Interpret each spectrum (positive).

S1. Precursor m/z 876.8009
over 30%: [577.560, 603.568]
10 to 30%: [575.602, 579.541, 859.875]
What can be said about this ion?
Tentative composition C55H106NO6+. This scan alone may not settle the call. RT 28.2 min.

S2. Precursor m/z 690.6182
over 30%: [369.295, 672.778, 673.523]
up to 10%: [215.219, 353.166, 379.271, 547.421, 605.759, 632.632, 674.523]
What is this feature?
Tentative composition C47H80NO2+. This scan alone may not settle the call. Much of the strong signal is not assigned to this ion. RT 28.2 min.

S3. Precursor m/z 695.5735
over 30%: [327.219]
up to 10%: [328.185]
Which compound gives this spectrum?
The ion is C47H76NaO2+. This scan alone may not settle the call. RT 28.2 min.

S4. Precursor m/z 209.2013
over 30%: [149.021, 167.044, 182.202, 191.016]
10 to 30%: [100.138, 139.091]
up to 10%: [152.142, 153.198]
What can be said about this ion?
The ion is C13H25N2+. This scan alone may not settle the call. Much of the strong signal is not assigned to this ion. RT 28.3 min.

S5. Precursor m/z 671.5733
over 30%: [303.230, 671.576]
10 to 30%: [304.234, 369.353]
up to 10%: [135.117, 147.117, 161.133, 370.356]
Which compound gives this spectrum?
A weak lead: CE 18:2, C45H76O2, [M+Na]+. RT 28.3 min.
Annotated peaks: m/z 147.117 C11H15+ | m/z 161.133 C12H17+ | m/z 303.230 C18H32NaO2+ | m/z 369.353 C27H45+ | m/z 671.576 precursor

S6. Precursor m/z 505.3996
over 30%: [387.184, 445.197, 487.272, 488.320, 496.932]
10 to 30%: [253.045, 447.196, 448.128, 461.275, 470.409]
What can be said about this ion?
Tentative composition C30H53N2O4+. This scan alone may not settle the call. Much of the strong signal is not assigned to this ion. RT 28.4 min.

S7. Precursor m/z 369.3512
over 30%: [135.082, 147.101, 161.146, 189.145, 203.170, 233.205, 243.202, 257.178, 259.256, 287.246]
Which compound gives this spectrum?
The ion is C27H45+. This scan alone may not settle the call. Much of the strong signal is not assigned to this ion. RT 28.4 min.

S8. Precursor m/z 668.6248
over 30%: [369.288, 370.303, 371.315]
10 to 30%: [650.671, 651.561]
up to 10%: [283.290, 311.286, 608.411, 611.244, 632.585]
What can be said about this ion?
Tentative composition C45H80NO2+. The selected precursor is its M+2 isotope peak. RT 28.4 min.

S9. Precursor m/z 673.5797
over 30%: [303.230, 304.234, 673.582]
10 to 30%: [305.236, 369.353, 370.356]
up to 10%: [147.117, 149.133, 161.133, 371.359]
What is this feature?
The ion is C45H76NaO2+. The selected precursor is its M+2 isotope peak. RT 28.4 min.

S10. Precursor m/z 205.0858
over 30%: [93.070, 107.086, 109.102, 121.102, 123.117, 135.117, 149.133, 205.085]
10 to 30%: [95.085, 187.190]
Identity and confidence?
The ion is C12H13O3+. RT 28.4 min.

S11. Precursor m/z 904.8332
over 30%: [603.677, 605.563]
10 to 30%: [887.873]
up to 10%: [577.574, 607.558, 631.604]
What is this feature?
Tentative composition C57H110NO6+. This scan alone may not settle the call. RT 28.6 min.

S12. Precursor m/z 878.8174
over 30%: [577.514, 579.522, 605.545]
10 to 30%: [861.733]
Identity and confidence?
The ion is C55H108NO6+. This scan alone may not settle the call. RT 28.7 min.

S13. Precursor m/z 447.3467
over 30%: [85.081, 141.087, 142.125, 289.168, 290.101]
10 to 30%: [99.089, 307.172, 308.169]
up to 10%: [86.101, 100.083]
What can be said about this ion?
Tentative composition C28H47O4+. This scan alone may not settle the call. Much of the strong signal is not assigned to this ion. RT 28.8 min.

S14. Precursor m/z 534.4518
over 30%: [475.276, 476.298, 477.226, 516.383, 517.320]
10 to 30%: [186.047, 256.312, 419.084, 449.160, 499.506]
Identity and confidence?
Tentative composition C33H60NO4+. This scan alone may not settle the call. RT 28.8 min.

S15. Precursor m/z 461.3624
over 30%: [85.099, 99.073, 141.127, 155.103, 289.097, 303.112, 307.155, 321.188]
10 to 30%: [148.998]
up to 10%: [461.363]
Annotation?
Tentative composition C29H49O4+. Another ion of the same compound would help confirm this. Much of the strong signal is not assigned to this ion. RT 28.9 min.

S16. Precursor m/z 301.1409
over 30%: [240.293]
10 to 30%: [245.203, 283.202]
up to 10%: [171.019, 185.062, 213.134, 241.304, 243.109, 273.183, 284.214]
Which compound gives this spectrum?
The ion is C16H22NaO4+. Another ion of the same compound would help confirm this. RT 28.9 min.

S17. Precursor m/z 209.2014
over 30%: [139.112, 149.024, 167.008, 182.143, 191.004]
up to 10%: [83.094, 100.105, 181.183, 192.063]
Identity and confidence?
The ion is C13H25N2+. This scan alone may not settle the call. Much of the strong signal is not assigned to this ion. RT 29.0 min.

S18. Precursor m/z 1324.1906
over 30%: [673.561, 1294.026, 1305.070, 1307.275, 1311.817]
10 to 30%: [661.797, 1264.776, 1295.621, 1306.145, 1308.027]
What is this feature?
The ion is C90H156NaO4+. Another ion of the same compound would help confirm this. RT 29.1 min.

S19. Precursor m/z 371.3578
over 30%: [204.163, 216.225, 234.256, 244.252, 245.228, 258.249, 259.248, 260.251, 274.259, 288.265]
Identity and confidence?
Tentative composition C27H45+. The selected precursor is its M+2 isotope peak. RT 29.1 min.

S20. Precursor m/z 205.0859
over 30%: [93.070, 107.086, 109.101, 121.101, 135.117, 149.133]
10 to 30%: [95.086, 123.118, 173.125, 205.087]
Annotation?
The ion is C12H13O3+. RT 29.1 min.

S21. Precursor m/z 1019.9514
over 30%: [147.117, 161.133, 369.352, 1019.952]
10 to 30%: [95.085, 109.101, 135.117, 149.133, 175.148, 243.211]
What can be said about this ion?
Fragments with one fitting formula: 161.133 C12H17+, 149.133 C11H17+, 147.117 C11H15+, 135.117 C10H15+, 109.101 C8H13+, 95.085 C7H11+. RT 29.2 min.

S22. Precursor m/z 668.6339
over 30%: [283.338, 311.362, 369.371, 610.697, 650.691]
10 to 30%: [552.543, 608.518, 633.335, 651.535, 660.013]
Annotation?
Tentative composition C45H82NO2+. This scan alone may not settle the call. RT 29.2 min.

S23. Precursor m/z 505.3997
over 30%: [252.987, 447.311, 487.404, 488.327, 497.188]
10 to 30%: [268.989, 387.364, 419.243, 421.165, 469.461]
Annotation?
Tentative composition C30H53N2O4+. This scan alone may not settle the call. Much of the strong signal is not assigned to this ion. RT 29.2 min.

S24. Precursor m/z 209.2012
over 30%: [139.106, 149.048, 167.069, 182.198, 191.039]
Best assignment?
The ion is C13H25N2+. This scan alone may not settle the call. Much of the strong signal is not assigned to this ion. RT 29.5 min.

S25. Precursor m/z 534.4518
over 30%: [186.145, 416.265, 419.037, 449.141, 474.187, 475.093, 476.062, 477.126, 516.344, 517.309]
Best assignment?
Tentative composition C33H60NO4+. This scan alone may not settle the call. Much of the strong signal is not assigned to this ion. RT 29.5 min.

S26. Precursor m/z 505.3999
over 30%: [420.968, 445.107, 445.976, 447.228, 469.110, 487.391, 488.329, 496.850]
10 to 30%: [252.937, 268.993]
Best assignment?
Tentative composition C30H53N2O4+. This scan alone may not settle the call. Much of the strong signal is not assigned to this ion. RT 29.6 min.

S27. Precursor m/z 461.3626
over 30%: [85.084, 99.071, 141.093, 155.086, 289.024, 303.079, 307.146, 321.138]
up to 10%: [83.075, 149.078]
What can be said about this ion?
Tentative composition C29H49O4+. This scan alone may not settle the call. Much of the strong signal is not assigned to this ion. RT 29.6 min.

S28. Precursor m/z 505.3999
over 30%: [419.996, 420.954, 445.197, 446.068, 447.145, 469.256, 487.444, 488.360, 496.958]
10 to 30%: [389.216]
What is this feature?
Tentative composition C30H53N2O4+. This scan alone may not settle the call. Much of the strong signal is not assigned to this ion. RT 29.9 min.

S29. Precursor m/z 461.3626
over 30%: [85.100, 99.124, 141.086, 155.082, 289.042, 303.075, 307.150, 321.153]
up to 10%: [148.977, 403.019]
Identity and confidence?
Tentative composition C29H49O4+. Another ion of the same compound would help confirm this. Much of the strong signal is not assigned to this ion. RT 30.1 min.

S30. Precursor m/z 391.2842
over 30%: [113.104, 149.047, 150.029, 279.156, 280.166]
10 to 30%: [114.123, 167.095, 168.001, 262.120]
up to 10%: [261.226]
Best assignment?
Tentative composition C24H39O4+. Much of the strong signal is not assigned to this ion. RT 30.2 min.

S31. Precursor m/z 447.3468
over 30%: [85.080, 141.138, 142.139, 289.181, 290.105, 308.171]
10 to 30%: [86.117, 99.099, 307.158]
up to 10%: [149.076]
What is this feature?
C28H47O4+; most likely C28H46O4 as [M+H]+. No structure assigned. Much of the strong signal is not assigned to this ion. RT 30.2 min.

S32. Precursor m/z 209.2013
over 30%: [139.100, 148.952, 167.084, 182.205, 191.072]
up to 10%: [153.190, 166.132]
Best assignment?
The ion is C13H25N2+. This scan alone may not settle the call. Much of the strong signal is not assigned to this ion. RT 30.4 min.

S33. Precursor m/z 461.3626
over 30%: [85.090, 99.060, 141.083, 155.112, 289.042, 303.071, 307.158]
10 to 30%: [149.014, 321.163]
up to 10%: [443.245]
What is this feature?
Tentative composition C29H49O4+. Another ion of the same compound would help confirm this. Much of the strong signal is not assigned to this ion. RT 30.7 min.

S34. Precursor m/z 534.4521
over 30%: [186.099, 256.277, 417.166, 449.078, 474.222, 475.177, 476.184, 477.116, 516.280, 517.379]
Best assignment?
Tentative composition C33H60NO4+. This scan alone may not settle the call. Much of the strong signal is not assigned to this ion. RT 30.8 min.

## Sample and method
Sample origin: Homo sapiens
Instrument: LTQ Velos ETD
Preparation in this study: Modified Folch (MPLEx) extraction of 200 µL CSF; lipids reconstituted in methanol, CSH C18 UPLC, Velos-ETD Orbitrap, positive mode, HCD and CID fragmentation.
This injection: clinical group: reference population (no known metabolic disease); method: lipidomics LC-MS/MS positive mode; material: cerebrospinal fluid
Dataset: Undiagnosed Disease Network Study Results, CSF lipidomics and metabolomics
